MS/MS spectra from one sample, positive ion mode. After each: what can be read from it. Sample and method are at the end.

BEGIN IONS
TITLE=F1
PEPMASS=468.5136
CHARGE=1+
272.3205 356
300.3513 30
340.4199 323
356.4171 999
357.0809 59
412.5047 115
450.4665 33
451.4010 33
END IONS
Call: The ion is C31H66NO+. This scan alone may not settle the call. Some main peaks are unassigned, so the spectrum may be mixed. Elutes at 4172 s.

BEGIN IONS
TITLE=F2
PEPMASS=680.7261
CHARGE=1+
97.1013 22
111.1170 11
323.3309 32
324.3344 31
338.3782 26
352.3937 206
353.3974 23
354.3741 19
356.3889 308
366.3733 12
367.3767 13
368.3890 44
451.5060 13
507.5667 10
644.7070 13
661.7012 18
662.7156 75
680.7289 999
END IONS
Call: Reads as inorganic or metal-containing ion. This scan alone may not settle the call. Elutes at 4144 s.

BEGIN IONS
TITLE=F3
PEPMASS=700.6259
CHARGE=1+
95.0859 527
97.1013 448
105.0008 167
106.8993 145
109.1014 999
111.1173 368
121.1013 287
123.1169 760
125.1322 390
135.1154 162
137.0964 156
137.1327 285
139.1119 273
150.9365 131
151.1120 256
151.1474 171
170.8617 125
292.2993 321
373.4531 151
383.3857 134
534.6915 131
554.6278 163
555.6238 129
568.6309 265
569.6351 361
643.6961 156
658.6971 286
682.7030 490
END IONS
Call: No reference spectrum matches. Formula candidates: C45H82NO4+ (score 0.36, explains 66%). By mass alone: 137.1327 C10H17+, 125.1322 C9H17+, 123.1169 C9H15+, 121.1013 C9H13+, 111.1173 C8H15+, 109.1014 C8H13+, 97.1013 C7H13+, 95.0859 C7H11+. Elutes at 4147 s.

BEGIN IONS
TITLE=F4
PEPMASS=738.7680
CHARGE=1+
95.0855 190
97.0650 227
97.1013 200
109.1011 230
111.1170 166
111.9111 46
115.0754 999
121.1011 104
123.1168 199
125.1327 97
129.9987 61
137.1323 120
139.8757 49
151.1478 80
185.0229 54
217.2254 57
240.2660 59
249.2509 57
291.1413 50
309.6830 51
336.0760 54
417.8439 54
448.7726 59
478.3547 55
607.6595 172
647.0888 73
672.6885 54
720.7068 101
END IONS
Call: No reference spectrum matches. Formula candidates: C48H100NO3+ (score 0.38, explains 73%). By mass alone: 151.1478 C11H19+, 137.1323 C10H17+, 125.1327 C9H17+, 123.1168 C9H15+, 121.1011 C9H13+, 111.1170 C8H15+, 109.1011 C8H13+, 97.1013 C7H13+, 95.0855 C7H11+. Elutes at 4142 s.

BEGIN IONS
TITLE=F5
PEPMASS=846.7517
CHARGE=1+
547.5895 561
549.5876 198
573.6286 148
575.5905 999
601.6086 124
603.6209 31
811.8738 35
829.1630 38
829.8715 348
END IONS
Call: The ion is C53H100NO6+. This scan alone may not settle the call. Elutes at 4161 s.

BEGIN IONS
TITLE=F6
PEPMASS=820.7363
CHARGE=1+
521.5221 434
523.5435 39
547.5460 241 C37H71O2+
549.5511 999
550.3362 36
575.5645 335
577.5715 32
803.7594 236
END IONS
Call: Best ion formula, uncertain: C51H98NO6+. This scan alone may not settle the call. Elutes at 4154 s.

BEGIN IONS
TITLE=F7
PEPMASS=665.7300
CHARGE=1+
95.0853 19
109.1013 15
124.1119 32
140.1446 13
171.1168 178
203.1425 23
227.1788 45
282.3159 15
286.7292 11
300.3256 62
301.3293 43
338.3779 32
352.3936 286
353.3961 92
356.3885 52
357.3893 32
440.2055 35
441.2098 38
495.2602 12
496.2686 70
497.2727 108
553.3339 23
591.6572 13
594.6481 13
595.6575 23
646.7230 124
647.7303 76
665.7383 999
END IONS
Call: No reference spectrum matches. Formula: undetermined. By mass alone: 171.1168 C13H15+, 124.1119 C8H14N+, 109.1013 C8H13+, 95.0853 C7H11+. Elutes at 4182 s.

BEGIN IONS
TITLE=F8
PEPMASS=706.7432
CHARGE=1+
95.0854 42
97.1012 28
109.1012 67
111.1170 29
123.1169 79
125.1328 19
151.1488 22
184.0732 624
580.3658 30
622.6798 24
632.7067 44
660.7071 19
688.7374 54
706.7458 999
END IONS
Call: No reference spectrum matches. Formula: undetermined. By mass alone: 123.1169 C9H15+, 109.1012 C8H13+, 95.0854 C7H11+. Elutes at 4141 s.

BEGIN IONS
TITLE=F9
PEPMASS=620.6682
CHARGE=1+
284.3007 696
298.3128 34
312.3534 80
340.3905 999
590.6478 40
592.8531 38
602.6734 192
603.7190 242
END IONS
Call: Best ion formula, uncertain: C42H86NO+. This scan alone may not settle the call. Elutes at 4138 s.

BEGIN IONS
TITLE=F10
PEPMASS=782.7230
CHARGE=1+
481.5556 37
495.5287 115
509.5602 999
523.5425 897 C35H71O2+
537.5848 945
551.5906 150
565.6212 71
723.6190 99
726.7352 35
764.8438 65
END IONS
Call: The ion is C48H96NO6+. Class: Glycerolipids. This scan alone may not settle the call. Elutes at 4178 s.

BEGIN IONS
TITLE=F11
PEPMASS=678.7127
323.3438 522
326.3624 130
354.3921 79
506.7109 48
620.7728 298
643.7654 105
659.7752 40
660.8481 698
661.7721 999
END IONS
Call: Reads as inorganic or metal-containing ion. Elutes at 4150 s.

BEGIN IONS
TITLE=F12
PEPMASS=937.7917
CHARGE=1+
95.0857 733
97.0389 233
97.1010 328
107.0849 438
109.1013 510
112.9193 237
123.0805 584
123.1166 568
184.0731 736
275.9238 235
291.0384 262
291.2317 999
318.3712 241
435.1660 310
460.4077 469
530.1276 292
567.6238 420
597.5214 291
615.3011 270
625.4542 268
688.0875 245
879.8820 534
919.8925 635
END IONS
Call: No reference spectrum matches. Formula: undetermined. By mass alone: 123.1166 C9H15+, 109.1013 C8H13+, 97.1010 C7H13+, 95.0857 C7H11+. Elutes at 4143 s.

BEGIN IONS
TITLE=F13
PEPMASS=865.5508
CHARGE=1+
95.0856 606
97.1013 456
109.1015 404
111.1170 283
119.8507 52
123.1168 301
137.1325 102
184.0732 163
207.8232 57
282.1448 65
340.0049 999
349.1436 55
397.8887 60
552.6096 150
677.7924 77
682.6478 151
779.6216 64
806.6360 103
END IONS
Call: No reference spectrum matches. Formula: undetermined. By mass alone: 137.1325 C10H17+, 123.1168 C9H15+, 111.1170 C8H15+, 109.1015 C8H13+, 97.1013 C7H13+, 95.0856 C7H11+. Elutes at 4160 s.

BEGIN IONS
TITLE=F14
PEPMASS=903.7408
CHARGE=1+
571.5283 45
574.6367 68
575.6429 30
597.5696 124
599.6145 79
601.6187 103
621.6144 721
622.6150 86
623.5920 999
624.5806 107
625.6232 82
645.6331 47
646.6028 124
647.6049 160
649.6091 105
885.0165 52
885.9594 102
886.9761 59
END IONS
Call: The ion is C57H100NaO6+. This scan alone may not settle the call. Elutes at 4189 s.

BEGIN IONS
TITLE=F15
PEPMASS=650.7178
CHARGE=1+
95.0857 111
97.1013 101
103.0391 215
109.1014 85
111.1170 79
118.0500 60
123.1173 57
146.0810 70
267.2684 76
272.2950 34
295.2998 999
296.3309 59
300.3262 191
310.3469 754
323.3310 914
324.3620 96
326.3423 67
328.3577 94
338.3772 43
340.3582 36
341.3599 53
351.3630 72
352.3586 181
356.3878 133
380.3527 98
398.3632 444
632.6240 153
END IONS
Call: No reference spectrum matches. Formula candidates: C44H92NO+ (score 0.16, explains 76%). By mass alone: 146.0810 C6H12NO3+, 123.1173 C9H15+, 118.0500 C4H8NO3+, 111.1170 C8H15+, 109.1014 C8H13+, 103.0391 C4H7O3+, 97.1013 C7H13+, 95.0857 C7H11+. Elutes at 4177 s.

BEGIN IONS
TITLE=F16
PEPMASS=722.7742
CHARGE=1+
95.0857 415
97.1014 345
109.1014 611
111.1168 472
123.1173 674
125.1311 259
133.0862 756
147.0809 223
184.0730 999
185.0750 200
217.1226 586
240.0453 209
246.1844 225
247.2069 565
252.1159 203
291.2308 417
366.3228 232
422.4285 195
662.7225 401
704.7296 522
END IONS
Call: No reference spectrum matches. Formula: undetermined. By mass alone: 123.1173 C9H15+, 111.1168 C8H15+, 109.1014 C8H13+, 97.1014 C7H13+, 95.0857 C7H11+. Elutes at 4154 s.

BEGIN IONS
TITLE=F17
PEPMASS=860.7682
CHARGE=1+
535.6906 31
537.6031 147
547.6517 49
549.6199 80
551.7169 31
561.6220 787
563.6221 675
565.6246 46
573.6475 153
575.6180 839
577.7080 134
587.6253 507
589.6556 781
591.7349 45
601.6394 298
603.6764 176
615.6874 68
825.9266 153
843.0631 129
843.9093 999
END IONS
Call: The ion is C54H102NO6+. This scan alone may not settle the call. Elutes at 4196 s.

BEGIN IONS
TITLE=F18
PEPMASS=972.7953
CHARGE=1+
313.2865 85
369.2829 32
623.6247 110
625.6362 697
626.5212 46
627.6362 178 C43H81NO+•
649.6232 47
651.6473 303 C46H83O+
653.6668 66
673.7233 72 C47H93O+
699.6621 224 C47H87O3+
701.6752 50
937.8834 69
955.3303 121
955.9467 999
END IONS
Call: Best ion formula, uncertain: C63H106NO6+. This scan alone may not settle the call. Elutes at 4152 s.

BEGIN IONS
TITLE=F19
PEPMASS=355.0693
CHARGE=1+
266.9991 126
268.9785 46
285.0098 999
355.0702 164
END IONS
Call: Reads as siloxane background ion. Elutes at 4150 s.

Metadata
Source: Homo sapiens
MS platform: LTQ Orbitrap Velos
Study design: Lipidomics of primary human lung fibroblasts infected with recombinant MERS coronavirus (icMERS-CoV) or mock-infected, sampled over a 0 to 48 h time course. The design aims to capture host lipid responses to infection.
Sample metadata: material: primary lung fibroblasts; treatment: mock infection (control); time: 12 h; method: lipidomics LC-MS/MS, HSST3 column, positive mode
Study: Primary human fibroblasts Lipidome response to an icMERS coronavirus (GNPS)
